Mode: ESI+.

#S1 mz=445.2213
[93.0701:10] (C7H9+),[119.0855:12] (C9H11+),[121.1017:11] (C9H13+),[123.0808:10] (C8H11O+),[133.1013:13] (C10H13+),[145.1013:11] (C11H13+),[171.1168:11] (C13H15+),[187.1119:10] (C13H15O+),[211.1119:9] (C15H15O+),[293.1535:10] (C20H21O2+),[367.1900:16] (C23H27O4+ (loss of C2H6O3)),[413.1978:13],[427.2100:9],[445.2244:100] (C25H33O7+ precursor)
Assignment: Best ion formula, uncertain: C25H33O7+. Estimated probability 0.81. Elutes at 568 s.

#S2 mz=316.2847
[85.1012:6] (C6H13+),[88.0758:100] (C4H10NO+),[106.0863:70] (C4H12NO2+),[255.2320:39] (C16H31O2+ (loss of C2H7NO)),[298.3105:3],[316.2848:27] (C18H38NO3+ precursor)
Assignment: [M+H]+ of C18H37NO3; probably N,N-bis(2-hydroxyethyl)tetradecanamide, CCCCCCCCCCCCCC(=O)N(CCO)CCO or a near isomer. Class: Fatty Acyls. Estimated probability 0.73. Elutes at 592 s.
Ranked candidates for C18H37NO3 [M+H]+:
- 0.73 N,N-bis(2-hydroxyethyl)tetradecanamide, CCCCCCCCCCCCCC(=O)N(CCO)CCO
- 0.27 not listed

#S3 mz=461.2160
[95.0491:8] (C6H7O+),[95.0852:7] (C7H11+),[107.0857:12] (C8H11+),[119.0854:7] (C9H11+),[123.0800:8] (C8H11O+),[157.1010:9] (C12H13+),[167.0708:9] (C9H11O3+),[195.1167:8] (C15H15+),[299.1272:8] (C18H19O4+),[365.1743:8] (C23H25O4+ (loss of C2H8O4)),[411.1804:10] (C24H27O6+ (loss of CH6O2)),[429.1896:15] (C24H29O7+ (loss of CH4O)),[443.2043:11],[461.2175:100] (C25H33O8+ precursor)
Assignment: Best ion formula, uncertain: C25H33O8+. Estimated probability 0.77. Elutes at 540 s.

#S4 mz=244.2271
[81.0702:12] (C6H9+),[83.0857:15] (C6H11+),[85.1014:20] (C6H13+),[95.0856:38] (C7H11+),[97.1014:4] (C7H13+),[107.0858:5] (C8H11+),[109.1014:28] (C8H13+),[135.1162:5],[183.1740:11] (C12H23O+ (loss of C2H7NO)),[202.0863:100],[226.1804:18],[226.2162:22] (C14H28NO+ (loss of H2O)),[227.2006:83] (C14H27O2+ (loss of NH3)),[244.2276:81] (C14H30NO2+ precursor)
Assignment: Ion formula C14H30NO2+; adduct and structure open. Estimated probability 1.00. Elutes at 591 s.

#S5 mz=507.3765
[93.0698:2],[109.0646:2],[119.0853:2],[121.1012:3],[123.0800:2],[133.1011:3],[145.1009:3],[159.0799:2],[173.0956:2],[201.0910:2],[209.0967:2],[249.1937:5] (C13H26N2NaO+),[475.3508:100] (C26H48N2NaO4+ (loss of CH4O)),[507.3752:52] (C27H52N2NaO5+ precursor)
Assignment: Likely formula C27H52N2O5 ([M+Na]+, ion C27H52N2NaO5+). Estimated probability 0.77. Elutes at 595 s.

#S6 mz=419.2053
[109.0648:9] (C7H9O+),[157.1014:10] (C12H13+),[225.1279:11] (C16H17O+),[239.1073:10] (C16H15O2+),[239.1431:11] (C17H19O+),[281.1533:10] (C19H21O2+),[295.1700:10] (C20H23O2+),[299.1641:10] (C19H23O3+),[327.1587:11] (C20H23O4+ (loss of C3H8O3)),[341.1750:16] (C21H25O4+ (loss of C2H6O3)),[359.1855:10] (C21H27O5+ (loss of C2H4O2)),[387.1801:10] (C22H27O6+ (loss of CH4O)),[401.1940:10],[419.2051:100] (C23H31O7+ precursor)
Assignment: Ion formula C23H31O7+; adduct and structure open. Class: Prenol lipids. A better scan would help confirm this. Estimated probability 0.97. Elutes at 548 s.

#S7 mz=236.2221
[83.0857:13] (C6H11+),[89.0598:100],[101.0962:34] (C6H13O+ (*CCOCCCC)),[107.0703:27] (C4H11O3+),[142.1225:3],[145.1224:31],[163.1330:22] (C8H19O3+ (*OCCOCCOCCCC)),[219.1957:34] (C12H27O3+ (loss of NH3))
Assignment: [M+NH4]+ of C12H26O3, probably 1-[2-(2-butoxyethoxy)ethoxy]butane, CCCCOCCOCCOCCCC. Class: Organooxygen compounds. Estimated probability 0.80. Elutes at 597 s.
Ranked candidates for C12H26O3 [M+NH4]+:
- 0.80 1-[2-(2-butoxyethoxy)ethoxy]butane, CCCCOCCOCCOCCCC
- 0.20 not listed

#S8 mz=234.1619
[81.0701:14] (C6H9+),[83.0857:35] (C6H11+),[95.0855:12] (C7H11+),[97.0649:10] (C6H9O+),[97.1012:29] (C7H13+),[100.0757:13] (C5H10NO+),[107.0856:15] (C8H11+),[111.0805:12] (C7H11O+),[114.0914:12] (C6H12NO+),[121.1012:11] (C9H13+),[163.1482:36],[181.1587:19],[198.1853:22] (C12H24NO+ (loss of HCl)),[234.1624:100] (C12H25ClNO+ precursor)
Assignment: Best ion formula, uncertain: C12H25ClNO+. Estimated probability 0.79. Elutes at 591 s.

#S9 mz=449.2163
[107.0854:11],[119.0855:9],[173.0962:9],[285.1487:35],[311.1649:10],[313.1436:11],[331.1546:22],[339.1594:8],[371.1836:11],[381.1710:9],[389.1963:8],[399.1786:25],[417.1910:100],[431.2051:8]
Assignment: Neutral losses: CH4O to 417.1910. Formula candidates: C24H33O8+ (81% of fragment height). If right, neutral C24H32O8, [M+H]+. Assuming C24H33O8+: fragments: 417.1910 C23H29O7+, 389.1963 C22H29O6+, 339.1594 C21H23O4+, 331.1546 C19H23O5+, 313.1436 C19H21O4+, 311.1649 C20H23O3+, 285.1487 C18H21O3+, 173.0962 C12H13O+, 119.0855 C9H11+, 107.0854 C8H11+. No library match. Elutes at 565 s.

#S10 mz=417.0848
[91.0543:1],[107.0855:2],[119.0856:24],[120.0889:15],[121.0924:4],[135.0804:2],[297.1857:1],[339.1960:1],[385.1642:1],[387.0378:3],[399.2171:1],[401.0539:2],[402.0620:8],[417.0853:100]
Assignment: Fragments with one fitting formula: 135.0804 C9H11O+, 119.0856 C9H11+, 107.0855 C8H11+, 91.0543 C7H7+. Formula candidates: C20H18ClN2O6+ (76% of fragment height). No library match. Elutes at 581 s.

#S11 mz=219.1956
[83.0857:12] (C6H11+),[89.0598:100],[101.0961:29] (C6H13O+ (*CCOCCCC)),[107.0703:18] (C4H11O3+),[142.1227:3],[145.1223:7] (C8H17O2+ (*CCOCCOCCCC)),[159.1168:2],[163.1331:5] (C8H19O3+ (*OCCOCCOCCCC))
Assignment: [M+H]+ of C12H26O3, probably 1-[2-(2-butoxyethoxy)ethoxy]butane, CCCCOCCOCCOCCCC. Class: Organooxygen compounds. Estimated probability 0.72. Elutes at 597 s.
Ranked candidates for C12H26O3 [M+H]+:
- 0.72 1-[2-(2-butoxyethoxy)ethoxy]butane, CCCCOCCOCCOCCCC
- 0.28 not listed

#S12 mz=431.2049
[107.0854:11] (C8H11+),[119.0855:10] (C9H11+),[157.1008:9] (C12H13+),[161.0958:12] (C11H13O+),[169.1015:8] (C13H13+),[187.1111:9] (C13H15O+),[197.0956:9] (C14H13O+),[225.1284:9],[251.1431:10] (C18H19O+),[307.1686:9] (C21H23O2+),[353.1750:10] (C22H25O4+ (loss of C2H6O3)),[381.1697:9] (C23H25O5+ (loss of CH6O2)),[399.1838:18],[431.2075:100] (C24H31O7+ precursor)
Assignment: Best ion formula, uncertain: C24H31O7+. A better scan would help confirm this. Estimated probability 0.90. Elutes at 532 s.
Ranked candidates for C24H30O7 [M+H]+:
- 0.16 Terretonin C, C=C1CC2(O)C3(C)CCC(=O)C(C)(C)C3=C(O)C(=O)C2(C)C2C(=O)OC(C)C(=O)C12C
- 0.05 CC1OC2OC(=O)C3(C)CC4=C(CO)C5=C(CCC4(C)C(C1=O)C23)C(C)(C)OC(=O)C5
- 0.03 CC1OC2OC(=O)C3(C)CC4C(C)C5=C(CC(=O)C4(C)C(C1=O)C23)C(C)(C)OC(=O)C5 (in silico)
- 0.76 not listed

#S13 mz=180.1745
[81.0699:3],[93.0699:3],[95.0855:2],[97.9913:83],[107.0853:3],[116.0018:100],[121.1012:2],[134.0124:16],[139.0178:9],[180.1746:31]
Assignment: Ion formula C12H22N+; adduct and structure open. A better scan would help confirm this. Some main peaks are unassigned, so the spectrum may be mixed. Elutes at 551 s.

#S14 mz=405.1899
[107.0854:10] (C8H11+),[211.1116:9] (C15H15O+),[225.1269:13] (C16H17O+),[253.1221:9] (C17H17O2+),[267.1379:13] (C18H19O2+),[271.1331:8] (C17H19O3+),[281.1533:10] (C19H21O2+),[285.1482:10] (C18H21O3+),[313.1429:9] (C19H21O4+ (loss of C3H8O3)),[327.1593:13] (C20H23O4+ (loss of C2H6O3)),[345.1696:12] (C20H25O5+ (loss of C2H4O2)),[355.1541:10] (C21H23O5+ (loss of CH6O2)),[373.1624:15],[405.1887:100] (C22H29O7+ precursor)
Assignment: Ion formula C22H29O7+; adduct and structure open. Estimated probability 1.00. Elutes at 536 s.

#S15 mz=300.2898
[86.0602:2],[100.0757:70] (C5H10NO+),[104.0707:3] (C4H10NO2+),[268.2636:2],[282.2797:10] (C18H36NO+ (loss of H2O)),[300.2902:100] (C18H38NO2+ precursor)
Assignment: Probably SPB 18:1;O2, C18H37NO2, as [M+H]+. Estimated probability 0.87. Elutes at 597 s.

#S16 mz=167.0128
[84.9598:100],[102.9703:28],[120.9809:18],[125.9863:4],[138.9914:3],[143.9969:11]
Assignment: Reads as inorganic or metal-containing ion. Estimated probability 0.80. Elutes at 567 s.

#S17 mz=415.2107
[107.0858:8] (C8H11+),[119.0856:46] (C9H11+),[135.0806:8] (C9H11O+),[145.1016:8] (C11H13+),[157.1015:9] (C12H13+),[171.1170:7] (C13H15+),[281.1528:7] (C19H21O2+),[295.1681:7],[309.1848:8] (C21H25O2+),[323.1628:9],[355.1907:9] (C22H27O4+ (loss of C2H4O2)),[383.1862:9] (C23H27O5+ (loss of CH4O)),[397.2382:8],[415.2098:100] (C24H31O6+ precursor)
Assignment: Best ion formula, uncertain: C24H31O6+. Estimated probability 0.79. Elutes at 592 s.

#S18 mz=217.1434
[79.0544:6] (C6H7+),[81.0700:6] (C6H9+),[83.0856:19] (C6H11+),[93.0699:7] (C7H9+),[97.1012:68] (C7H13+),[107.0855:28] (C8H11+),[125.0961:100] (C8H13O+ (loss of C3H8O3)),[135.0804:22] (C9H11O+ (loss of C2H10O3)),[143.1066:3],[149.1326:3],[153.0910:19] (C9H13O2+ (loss of C2H8O2)),[157.1223:9] (C9H17O2+ (*CCCCCCCC(=O)OC)),[171.1015:5] (C9H15O3+ (loss of C2H6O)),[203.1277:50] (C10H19O4+ (loss of CH2))
Assignment: [M+H]+ of C11H20O4, probably Dimethyl azelate, COC(=O)CCCCCCCC(=O)OC. Class: Fatty Acyls. Estimated probability 0.71. Elutes at 558 s.
Ranked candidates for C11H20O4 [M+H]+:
- 0.71 Dimethyl azelate, COC(=O)CCCCCCCC(=O)OC
- 0.04 10-Methoxy-10-oxodecanoic acid, COC(=O)CCCCCCCCC(=O)O
- 0.25 not listed

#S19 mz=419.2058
[93.0702:8] (C7H9+),[121.1013:8] (C9H13+),[133.1015:11] (C10H13+),[157.1014:10] (C12H13+),[159.1171:7] (C12H15+),[171.1169:11] (C13H15+),[267.1387:9] (C18H19O2+),[281.1537:8] (C19H21O2+),[327.1593:7] (C20H23O4+ (loss of C3H8O3)),[341.1744:13] (C21H25O4+ (loss of C2H6O3)),[359.1856:10] (C21H27O5+ (loss of C2H4O2)),[387.1758:14],[401.2328:9],[419.2042:100] (C23H31O7+ precursor)
Assignment: Best ion formula, uncertain: C23H31O7+. Estimated probability 0.57. Elutes at 593 s.

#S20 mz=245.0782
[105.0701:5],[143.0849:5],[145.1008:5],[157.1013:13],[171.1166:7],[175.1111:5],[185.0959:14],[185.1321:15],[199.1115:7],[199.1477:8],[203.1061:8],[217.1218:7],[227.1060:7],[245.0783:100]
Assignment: Best ion formula, uncertain: C12H14NaO4+. Elutes at 536 s.

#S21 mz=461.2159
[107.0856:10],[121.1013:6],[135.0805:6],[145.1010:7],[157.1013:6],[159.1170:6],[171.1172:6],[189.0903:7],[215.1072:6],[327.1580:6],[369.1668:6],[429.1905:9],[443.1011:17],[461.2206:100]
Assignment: Neutral losses: CH4O to 429.1905. Fragments with one fitting formula: 171.1172 C13H15+, 159.1170 C12H15+, 157.1013 C12H13+, 145.1010 C11H13+, 135.0805 C9H11O+, 121.1013 C9H13+, 107.0856 C8H11+. No formula scored well. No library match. Elutes at 567 s.

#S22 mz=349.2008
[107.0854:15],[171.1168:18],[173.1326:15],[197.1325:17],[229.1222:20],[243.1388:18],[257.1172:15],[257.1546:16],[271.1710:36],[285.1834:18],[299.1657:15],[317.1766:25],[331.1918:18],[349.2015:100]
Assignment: Ion formula C20H29O5+; adduct and structure open. Elutes at 588 s.

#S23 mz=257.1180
[144.9929:100] (C3H6NaO3S+),[169.1015:4] (C8H18NaS+ (loss of C3H4O3)),[183.1166:3],[197.0966:5] (C9H18NaOS+ (loss of C2H4O2)),[197.1328:5],[211.1478:3],[239.1068:2],[239.1434:2],[257.1179:100] (C11H22NaO3S+ precursor)
Assignment: Best ion formula, uncertain: C11H22NaO3S+. Estimated probability 0.67. Elutes at 533 s.

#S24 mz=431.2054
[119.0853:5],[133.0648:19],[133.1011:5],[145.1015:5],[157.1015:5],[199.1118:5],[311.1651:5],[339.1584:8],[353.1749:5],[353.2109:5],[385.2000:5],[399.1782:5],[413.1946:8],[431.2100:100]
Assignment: Neutral losses: H2O to 413.1946, CH2O2 to 385.2000. Fragments with one fitting formula: 157.1015 C12H13+, 145.1015 C11H13+, 133.1011 C10H13+, 119.0853 C9H11+. No formula scored well. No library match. Elutes at 559 s.

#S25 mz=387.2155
[107.0857:7] (C8H11+),[133.1012:7] (C10H13+),[159.1170:7] (C12H15+),[171.1172:8] (C13H15+),[211.1116:6] (C15H15O+),[211.1482:7] (C16H19+),[253.1226:7] (C17H17O2+),[295.1696:6] (C20H23O2+ (loss of C3H8O3)),[309.1852:8] (C21H25O2+ (loss of C2H6O3)),[327.1591:7] (C20H23O4+ (loss of C3H8O)),[355.1533:10],[355.1909:11] (C22H27O4+ (loss of CH4O)),[369.2064:10] (C23H29O4+ (loss of H2O)),[387.2155:100] (C23H31O5+ precursor)
Assignment: Best ion formula, uncertain: C23H31O5+. Estimated probability 0.57. Elutes at 588 s.

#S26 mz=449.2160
[119.0858:14] (C9H11+),[267.1383:13] (C18H19O2+),[283.1326:16] (C18H19O3+),[297.1490:15] (C19H21O3+),[311.1631:17],[325.1429:15],[339.1591:15] (C21H23O4+),[343.1920:14],[353.1738:16] (C22H25O4+ (loss of C2H8O4)),[357.1707:14] (C21H25O5+ (loss of C3H8O3)),[371.1839:17],[417.1898:22] (C23H29O7+ (loss of CH4O)),[431.2071:21] (C24H31O7+ (loss of H2O)),[449.2191:100] (C24H33O8+ precursor)
Assignment: Best ion formula, uncertain: C24H33O8+. Estimated probability 0.57. Elutes at 537 s.
Ranked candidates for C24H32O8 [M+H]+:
- 0.19 CC(=O)OCC1=CC2C3C(C)(C)C3(OC(C)=O)C(O)C(C)C2(O)C2C=C(C)C(=O)C2(O)C1
- 0.81 not listed

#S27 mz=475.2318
[93.0700:8] (C7H9+),[95.0857:12] (C7H11+),[105.0701:8] (C8H9+),[107.0858:8] (C8H11+),[121.1013:11] (C9H13+),[123.0804:8] (C8H11O+),[131.0856:9] (C10H11+),[133.1010:8] (C10H13+),[159.0806:9] (C11H11O+),[175.1116:8] (C12H15O+),[185.0961:8] (C13H13O+),[227.1076:8] (C15H15O2+),[337.1802:8] (C22H25O3+),[475.2322:100] (C26H35O8+ precursor)
Assignment: Likely formula C26H34O8 ([M+H]+, ion C26H35O8+). Estimated probability 0.71. Elutes at 584 s.
Ranked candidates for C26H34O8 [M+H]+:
- 0.42 Terretonin D, C=C1CC2C3(C)CCC(=O)C(C)(C)C3C(=O)C(O)C2(C)C2C(=O)OC(C)(C(=O)OC)C(=O)C12C
- 0.20 Terreustoxin E, C=C1CC2C3(C)CCC(=O)C(C)(C)C3C(=O)C(O)C2(C)C2(C(=O)OC)C(=O)C(C)OC(=O)C12C
- 0.03 Eupeniacetal B, C=C(C)C1=CCC2(C)C3C(=O)OC4OC(C)(C(=O)OC)C(=O)C(C)(CC2C1(C)CCC(=O)O)C43
- 0.35 not listed

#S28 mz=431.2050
[107.0855:63] (C8H11+),[109.0650:68] (C7H9O+),[119.0857:95] (C9H11+),[121.1013:86] (C9H13+),[145.1014:63] (C11H13+),[171.1168:68] (C13H15+),[183.1175:63] (C14H15+),[197.1324:65] (C15H17+),[281.1537:64] (C19H21O2+),[295.1694:84] (C20H23O2+),[299.1647:61] (C19H23O3+),[341.1754:100] (C21H25O4+ (loss of C3H6O3)),[355.1903:69] (C22H27O4+ (loss of C2H4O3)),[415.2091:70]
Assignment: Best ion formula, uncertain: C24H31O7+. A better scan would help confirm this. Estimated probability 0.77. Elutes at 594 s.

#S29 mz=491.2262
[105.0700:7] (C8H9+),[107.0857:7] (C8H11+),[109.0649:10] (C7H9O+),[119.0853:9] (C9H11+),[145.1011:7] (C11H13+),[147.1174:8] (C11H15+),[159.1169:9] (C12H15+),[161.0961:9] (C11H13O+),[171.1172:11] (C13H15+),[187.1114:7] (C13H15O+),[189.0902:7] (C12H13O2+),[201.0913:8] (C13H13O2+),[339.1602:7] (C21H23O4+),[491.2278:100] (C26H35O9+ precursor)
Assignment: Best ion formula, uncertain: C26H35O9+. A better scan would help confirm this. Estimated probability 0.88. Elutes at 552 s.

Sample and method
Source given for the study: environmental samples
Mass spectrometer: Q Exactive
Sample: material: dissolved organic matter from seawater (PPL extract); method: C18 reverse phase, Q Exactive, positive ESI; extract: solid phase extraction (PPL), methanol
Project: Lab ETNP 2017 and 2018
